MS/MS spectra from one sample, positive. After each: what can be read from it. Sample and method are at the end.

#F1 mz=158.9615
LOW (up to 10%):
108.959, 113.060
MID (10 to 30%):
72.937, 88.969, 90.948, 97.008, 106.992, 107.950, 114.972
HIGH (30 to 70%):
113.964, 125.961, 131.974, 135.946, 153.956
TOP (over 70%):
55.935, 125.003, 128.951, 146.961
Reads as inorganic or metal-containing ion. tR 35 s.

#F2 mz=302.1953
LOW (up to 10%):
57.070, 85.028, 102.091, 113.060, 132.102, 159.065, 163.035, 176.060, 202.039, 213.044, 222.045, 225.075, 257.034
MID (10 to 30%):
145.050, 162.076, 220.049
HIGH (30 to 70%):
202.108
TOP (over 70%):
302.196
[M+H]+ of C15H27NO5; best candidate, uncertain: CC1(C)CC(O)CC(C)(C)N1CCOC(=O)CCC(=O)O. tR 33 s.
Peak assignments: m/z 57.070 C4H9+ | m/z 85.028 C4H5O2+ | m/z 102.091 C5H12NO+ | m/z 113.060 C6H9O2+ (C9H19NO3 lost) | m/z 132.102 C6H14NO2+ (C9H14O3 lost) | m/z 145.050 C6H9O4+ (C9H19NO lost) | m/z 159.065 C7H11O4+ (C8H17NO lost) | m/z 162.076 C6H12NO4+ (C9H16O lost) | m/z 202.108 C9H16NO4+ (C6H12O lost) | m/z 302.196 C15H28NO5+ (precursor)
Candidates for C15H27NO5 [M+H]+, with the chance of each: CC1(C)CC(O)CC(C)(C)N1CCOC(=O)CCC(=O)O 69% | other 31%

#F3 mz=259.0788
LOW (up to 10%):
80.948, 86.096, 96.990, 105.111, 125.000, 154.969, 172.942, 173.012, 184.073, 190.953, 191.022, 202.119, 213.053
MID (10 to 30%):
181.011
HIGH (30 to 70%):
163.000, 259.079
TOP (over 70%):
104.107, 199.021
No confident formula. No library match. tR 26 s.

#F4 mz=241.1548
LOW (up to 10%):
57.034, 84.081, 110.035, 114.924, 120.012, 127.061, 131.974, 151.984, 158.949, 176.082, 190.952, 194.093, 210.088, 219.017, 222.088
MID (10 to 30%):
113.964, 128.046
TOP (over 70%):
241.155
Ion formula probably C12H21N2O3+. A better scan would help confirm this. tR 25 s.

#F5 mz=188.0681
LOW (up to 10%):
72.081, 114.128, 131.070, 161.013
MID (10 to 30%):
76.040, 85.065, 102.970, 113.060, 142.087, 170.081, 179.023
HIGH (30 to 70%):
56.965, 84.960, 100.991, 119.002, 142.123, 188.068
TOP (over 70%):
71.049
Composition C9H11NNaO2+; not identified further. This ion alone may not settle the call. tR 29 s.

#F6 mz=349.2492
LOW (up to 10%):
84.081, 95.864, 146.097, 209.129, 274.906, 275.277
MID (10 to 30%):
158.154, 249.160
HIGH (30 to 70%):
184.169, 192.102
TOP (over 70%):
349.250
Ion C20H33N2O3+, likely [M+H]+ of C20H32N2O3; structure open. tR 35 s.
Peak assignments: m/z 84.081 C5H10N+ | m/z 146.097 C10H12N+ | m/z 158.154 C9H20NO+ (C11H13NO2 lost) | m/z 184.169 C11H22NO+ (C9H11NO2 lost) | m/z 192.102 C11H14NO2+ (C9H19NO lost) | m/z 209.129 C11H17N2O2+ (C9H16O lost) | m/z 249.160 C14H21N2O2+ (C6H12O lost) | m/z 349.250 C20H33N2O3+ (precursor)
Candidates for C20H32N2O3 [M+H]+, with the chance of each: CC1(C)CC(O)CC(C)(C)N1CCNC(Cc1ccccc1)C(=O)O (in silico) 22% | other 78%

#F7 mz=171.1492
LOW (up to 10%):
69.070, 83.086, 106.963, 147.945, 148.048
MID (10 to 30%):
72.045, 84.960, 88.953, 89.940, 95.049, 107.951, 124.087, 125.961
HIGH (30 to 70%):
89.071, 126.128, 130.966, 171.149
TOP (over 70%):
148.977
Ion formula probably C9H19N2O+. Much of the strong signal is not assigned to this ion. tR 33 s.

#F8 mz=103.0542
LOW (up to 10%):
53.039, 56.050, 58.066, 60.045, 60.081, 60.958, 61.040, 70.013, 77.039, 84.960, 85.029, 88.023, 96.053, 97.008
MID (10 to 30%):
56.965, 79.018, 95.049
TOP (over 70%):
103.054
Ion formula probably C8H7+. May be an in-source fragment. tR 30 s.

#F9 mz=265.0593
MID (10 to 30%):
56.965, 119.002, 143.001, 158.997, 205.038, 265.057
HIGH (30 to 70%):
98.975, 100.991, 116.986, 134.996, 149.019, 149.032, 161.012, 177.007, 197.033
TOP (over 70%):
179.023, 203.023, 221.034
Likely calcium adduct ion: CaC8H17O7+. tR 25 s.

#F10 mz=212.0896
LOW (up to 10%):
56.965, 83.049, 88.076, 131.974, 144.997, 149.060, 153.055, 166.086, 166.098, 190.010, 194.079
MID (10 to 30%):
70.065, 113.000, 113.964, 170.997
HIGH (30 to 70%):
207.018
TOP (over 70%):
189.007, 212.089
Composition C8H15NNaO4+; not identified further. This ion alone may not settle the call. Much of the strong signal is not assigned to this ion. tR 27 s.

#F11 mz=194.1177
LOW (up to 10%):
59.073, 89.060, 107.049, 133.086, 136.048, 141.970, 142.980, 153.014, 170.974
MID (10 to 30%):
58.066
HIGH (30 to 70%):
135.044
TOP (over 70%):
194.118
[M]+ of C11H16NO2; best candidate, uncertain: (4-carboxyphenyl)methyl-trimethylazanium, C[N+](C)(C)Cc1ccc(C(=O)O)cc1. tR 36 s.
Peak assignments: m/z 58.066 C3H8N+ (C8H8O2 lost) | m/z 107.049 C7H7O+ (C4H9NO lost) | m/z 135.044 C8H7O2+ (C3H9N lost) | m/z 194.118 C11H16NO2+ (precursor)
Candidates for C11H16NO2 [M]+, with the chance of each: (4-carboxyphenyl)methyl-trimethylazanium, C[N+](C)(C)Cc1ccc(C(=O)O)cc1 56% | (3-carboxyphenyl)methyl-trimethylazanium, C[N+](C)(C)Cc1cccc(C(=O)O)c1 6% | other 38%

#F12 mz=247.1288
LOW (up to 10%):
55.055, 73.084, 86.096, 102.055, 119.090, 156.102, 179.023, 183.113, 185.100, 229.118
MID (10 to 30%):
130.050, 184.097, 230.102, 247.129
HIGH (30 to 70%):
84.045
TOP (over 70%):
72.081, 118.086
[M+H]+ of C10H18N2O5, probably gamma-glutamylvaline, CC(C)C(NC(=O)CCC(N)C(=O)O)C(=O)O. Class: Carboxylic acids and derivatives. tR 28 s.
Peak assignments: m/z 72.081 C4H10N+ valine immonium | m/z 84.045 C4H6NO+ (C6H13NO4 lost) | m/z 118.086 C5H12NO2+ (C5H7NO3 lost) | m/z 130.050 C5H8NO3+ (C5H11NO2 lost) | m/z 156.102 C8H14NO2+ (C2H5NO3 lost) | m/z 184.097 C9H14NO3+ (CH5NO2 lost) | m/z 230.102 C10H16NO5+ (NH3 lost) | m/z 247.129 C10H19N2O5+ (precursor)
Candidates for C10H18N2O5 [M+H]+, with the chance of each: gamma-glutamylvaline, CC(C)C(NC(=O)CCC(N)C(=O)O)C(=O)O 71% | 2-amino-5-[[(1S)-1-carboxybutyl]amino]-5-oxopentanoic acid, CCCC(NC(=O)CCC(N)C(=O)O)C(=O)O 4% | other 25%

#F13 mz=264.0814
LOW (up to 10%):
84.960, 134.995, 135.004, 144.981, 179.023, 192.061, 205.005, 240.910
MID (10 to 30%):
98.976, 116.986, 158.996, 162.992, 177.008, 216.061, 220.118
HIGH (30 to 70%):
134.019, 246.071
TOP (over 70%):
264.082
Precursor loses H2O to 246.071. No confident formula. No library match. tR 33 s.

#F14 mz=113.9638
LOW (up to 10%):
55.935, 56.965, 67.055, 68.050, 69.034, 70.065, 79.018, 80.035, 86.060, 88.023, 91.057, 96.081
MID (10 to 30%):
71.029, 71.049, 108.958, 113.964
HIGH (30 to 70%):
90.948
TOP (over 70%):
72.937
Likely iron adduct ion: FeC2H4NO+. tR 36 s.

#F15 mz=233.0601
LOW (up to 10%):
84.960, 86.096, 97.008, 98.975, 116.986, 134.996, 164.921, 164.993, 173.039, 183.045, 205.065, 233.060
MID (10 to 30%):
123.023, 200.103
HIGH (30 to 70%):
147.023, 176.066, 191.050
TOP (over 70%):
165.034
Precursor loses C2H2O to 191.050. Formula candidates: C16H9O2+ (score 0.86, explains 55%). Assuming C16H9O2+: main product ions: 205.065 C15H9O+, 183.045 C12H7O2+. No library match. tR 26 s.

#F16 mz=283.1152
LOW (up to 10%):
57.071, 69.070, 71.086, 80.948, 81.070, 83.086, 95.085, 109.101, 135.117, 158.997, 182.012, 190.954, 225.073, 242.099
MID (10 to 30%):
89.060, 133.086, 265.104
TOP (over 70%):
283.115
Ion formula probably C12H20NaO6+. tR 34 s.
Peak assignments: m/z 57.071 C4H9+ | m/z 69.070 C5H9+ | m/z 71.086 C5H11+ | m/z 81.070 C6H9+ | m/z 83.086 C6H11+ | m/z 89.060 C4H9O2+ (C8H11NaO4 lost) | m/z 95.085 C7H11+ (C5H9NaO6 lost) | m/z 109.101 C8H13+ (C4H7NaO6 lost) | m/z 133.086 C6H13O3+ (C6H7NaO3 lost) | m/z 135.117 C10H15+ (C2H5NaO6 lost) | m/z 225.073 C9H14NaO5+ (C3H6O lost) | m/z 265.104 C12H18NaO5+ (H2O lost) | m/z 283.115 C12H20NaO6+ (precursor)

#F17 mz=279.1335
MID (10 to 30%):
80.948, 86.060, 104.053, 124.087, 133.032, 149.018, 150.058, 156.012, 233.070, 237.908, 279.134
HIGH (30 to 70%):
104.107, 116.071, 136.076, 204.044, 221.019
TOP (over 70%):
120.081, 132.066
Tentatively NC(Cc1ccccc1)C(=O)N1CC(O)CC1C(=O)O or a related isomer (C14H18N2O4, [M+H]+). Class: Carboxylic acids and derivatives. tR 34 s.
Peak assignments: m/z 86.060 C4H8NO+ (C10H11NO3 lost) | m/z 104.107 C5H14NO+ (C9H5NO3 lost) | m/z 116.071 C5H10NO2+ (C9H9NO2 lost) | m/z 120.081 C8H10N+ (C6H9NO4 lost) | m/z 132.066 C5H10NO3+ (C9H9NO lost) | m/z 136.076 C8H10NO+ (C6H9NO3 lost) | m/z 279.134 C14H19N2O4+ (precursor)
Candidates for C14H18N2O4 [M+H]+, with the chance of each: NC(Cc1ccccc1)C(=O)N1CC(O)CC1C(=O)O 59% | other 41%

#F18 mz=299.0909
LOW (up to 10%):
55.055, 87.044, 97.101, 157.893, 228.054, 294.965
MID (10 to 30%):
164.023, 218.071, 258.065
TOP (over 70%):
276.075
Reads as metal adduct ion. tR 35 s.

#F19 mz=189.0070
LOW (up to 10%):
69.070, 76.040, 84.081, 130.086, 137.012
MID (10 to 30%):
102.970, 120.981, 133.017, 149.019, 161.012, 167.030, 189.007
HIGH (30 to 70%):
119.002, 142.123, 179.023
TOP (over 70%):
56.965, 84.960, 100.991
Likely calcium adduct ion: CaC5H9O5+. tR 26 s.

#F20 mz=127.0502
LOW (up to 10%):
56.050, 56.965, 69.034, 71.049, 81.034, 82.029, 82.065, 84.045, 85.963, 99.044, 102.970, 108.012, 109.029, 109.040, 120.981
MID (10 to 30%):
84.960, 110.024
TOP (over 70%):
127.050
Composition C5H7N2O2+; not identified further. tR 26 s.

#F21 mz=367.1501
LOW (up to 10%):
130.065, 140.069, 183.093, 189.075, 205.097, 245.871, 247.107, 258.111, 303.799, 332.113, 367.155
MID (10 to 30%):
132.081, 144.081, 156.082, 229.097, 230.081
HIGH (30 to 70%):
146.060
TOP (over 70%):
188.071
Tentatively 1-beta-D-Glucopyranosyl-L-tryptophan, NC(Cc1cn(C2OC(CO)C(O)C(O)C2O)c2ccccc12)C(=O)O or a related isomer (C17H22N2O7, [M+H]+). tR 33 s.
Peak assignments: m/z 130.065 C9H8N+ | m/z 132.081 C9H10N+ | m/z 144.081 C10H10N+ | m/z 146.060 C9H8NO+ | m/z 156.082 C11H10N+ | m/z 183.093 C12H11N2+ (C5H12O7 lost) | m/z 188.071 C11H10NO2+ (C6H13NO5 lost) | m/z 205.097 C11H13N2O2+ (C6H10O5 lost) | m/z 229.097 C13H13N2O2+ (C4H10O5 lost) | m/z 230.081 C13H12NO3+ (C4H11NO4 lost) | m/z 247.107 C13H15N2O3+ (C4H8O4 lost) | m/z 332.113 C17H18NO6+ (H2O + NH3 lost)
Candidates for C17H22N2O7 [M+H]+, with the chance of each: Tryptophan 2-C-mannoside, NC(Cc1c(C2OC(CO)C(O)C(O)C2O)[nH]c2ccccc12)C(=O)O 11% | 1-beta-D-Glucopyranosyl-L-tryptophan, NC(Cc1cn(C2OC(CO)C(O)C(O)C2O)c2ccccc12)C(=O)O 6% | other 83%

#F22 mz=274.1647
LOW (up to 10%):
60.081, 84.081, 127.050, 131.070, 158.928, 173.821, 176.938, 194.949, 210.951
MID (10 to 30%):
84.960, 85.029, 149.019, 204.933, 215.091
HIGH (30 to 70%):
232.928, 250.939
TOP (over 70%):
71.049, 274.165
Ion formula probably C13H24NO5+. tR 37 s.

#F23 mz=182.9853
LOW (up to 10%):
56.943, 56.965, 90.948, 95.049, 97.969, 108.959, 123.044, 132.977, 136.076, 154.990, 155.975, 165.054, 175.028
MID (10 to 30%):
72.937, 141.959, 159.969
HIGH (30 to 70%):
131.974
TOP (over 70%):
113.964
Reads as inorganic or metal-containing ion. tR 37 s.

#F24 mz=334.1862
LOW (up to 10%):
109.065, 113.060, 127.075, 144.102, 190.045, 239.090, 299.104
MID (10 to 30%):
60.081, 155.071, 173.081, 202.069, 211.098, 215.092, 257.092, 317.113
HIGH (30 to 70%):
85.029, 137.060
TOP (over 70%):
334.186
A weak lead: CAR 8:1;O3, C15H27NO7, [M+H]+. tR 33 s.
Peak assignments: m/z 60.081 C3H10N+ | m/z 85.029 C4H5O2+ | m/z 109.065 C7H9O+ | m/z 113.060 C6H9O2+ | m/z 137.060 C8H9O2+ (C7H19NO5 lost) | m/z 144.102 C7H14NO2+ (C8H14O5 lost) | m/z 155.071 C8H11O3+ (C7H17NO4 lost) | m/z 173.081 C8H13O4+ (C7H15NO3 lost) | m/z 215.092 C10H15O5+ (C5H13NO2 lost) | m/z 334.186 C15H28NO7+ (precursor)

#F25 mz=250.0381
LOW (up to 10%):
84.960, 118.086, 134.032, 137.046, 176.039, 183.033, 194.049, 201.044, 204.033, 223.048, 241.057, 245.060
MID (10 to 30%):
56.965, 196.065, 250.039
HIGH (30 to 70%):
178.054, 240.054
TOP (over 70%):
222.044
Likely calcium adduct ion: CaC10H12NO4+. tR 31 s.
